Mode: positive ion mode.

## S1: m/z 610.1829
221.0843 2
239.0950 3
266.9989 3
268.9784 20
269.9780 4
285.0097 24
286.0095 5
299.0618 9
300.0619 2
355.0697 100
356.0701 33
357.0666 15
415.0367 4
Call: Likely siloxane background ion. Estimated probability 0.95. RT = 10.8 min

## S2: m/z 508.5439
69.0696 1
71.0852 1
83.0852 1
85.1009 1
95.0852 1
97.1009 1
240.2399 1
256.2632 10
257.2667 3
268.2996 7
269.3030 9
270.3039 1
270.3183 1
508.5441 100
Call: Small ions: 97.1009 C7H13+, 95.0852 C7H11+, 85.1009 C6H13+, 83.0852 C6H11+, 71.0852 C5H11+, 69.0696 C5H9+. No confident formula. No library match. RT = 11.1 min

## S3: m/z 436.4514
65.0709 3
69.8936 4
83.0854 7 C6H11+
95.0854 6 C7H11+
97.1009 12 C7H13+
131.9986 4
143.1069 4
198.2213 100 C13H28N+
239.2376 8 C16H31O+
256.2634 10 C16H34NO+
348.7413 4
364.9662 4
415.2165 3
436.4509 21 C29H58NO+ (precursor)
Call: Tentative composition C29H58NO+. Estimated probability 0.73. RT = 11.1 min

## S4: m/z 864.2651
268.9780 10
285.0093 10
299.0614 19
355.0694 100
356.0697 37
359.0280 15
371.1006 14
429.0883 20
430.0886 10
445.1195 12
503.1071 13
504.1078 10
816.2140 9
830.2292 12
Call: Likely siloxane background ion. Estimated probability 0.95. RT = 11.2 min

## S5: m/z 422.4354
109.1010 6 C8H13+
111.1166 5 C8H15+
118.9801 4
123.9083 4
184.2058 100 C12H26N+
212.7939 4
216.8759 5
256.2641 11 C16H34NO+
285.9622 5
330.9555 5
355.9774 4
358.2454 4
417.9510 5
422.4351 33 C28H56NO+ (precursor)
Call: Tentative composition C28H56NO+. This scan alone may not settle the call. Estimated probability 0.88. RT = 11.3 min.
Structure candidates for C28H55NO [M+H]+, most likely first: N-octadecyldec-9-enamide, C=CCCCCCCCC(=O)NCCCCCCCCCCCCCCCCCC 7%; N-decyloctadec-9-enamide, CCCCCCCCC=CCCCCCCCC(=O)NCCCCCCCCCC 5%; other 88%

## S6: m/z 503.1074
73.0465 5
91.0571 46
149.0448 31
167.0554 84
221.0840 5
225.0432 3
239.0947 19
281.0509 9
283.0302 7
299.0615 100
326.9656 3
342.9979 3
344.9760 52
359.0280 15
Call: Likely siloxane background ion. Estimated probability 0.95. RT = 11.7 min

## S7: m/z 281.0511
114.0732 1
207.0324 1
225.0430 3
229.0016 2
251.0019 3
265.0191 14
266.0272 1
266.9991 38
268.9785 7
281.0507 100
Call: Likely siloxane background ion. Estimated probability 0.95. RT = 12.0 min

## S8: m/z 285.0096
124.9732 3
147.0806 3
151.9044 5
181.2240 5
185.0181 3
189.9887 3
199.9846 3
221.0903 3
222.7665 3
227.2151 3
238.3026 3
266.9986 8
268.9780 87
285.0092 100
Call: Formula candidates: C11H10ClN2O3S+ (score 0.09, explains 31%). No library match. RT = 12.3 min

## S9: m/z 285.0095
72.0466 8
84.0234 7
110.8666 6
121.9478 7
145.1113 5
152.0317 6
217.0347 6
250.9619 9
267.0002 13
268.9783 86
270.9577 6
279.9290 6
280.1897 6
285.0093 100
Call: Likely inorganic or metal-containing ion. Estimated probability 0.65. RT = 13.0 min

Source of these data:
Source: Cyanobacteria
Instrument: LTQ Orbitrap Elite
Preparation in this study: LTQ Orbitrap Elite, high-resolution Orbitrap readout; targeted and DDA MS2 and MS3 with HCD and CID fragmentation.
Sample: run type: standard; method: DDA MS3; material: toronamide
Data set: Toronamide high-resolution MS2 and MS3
Accession: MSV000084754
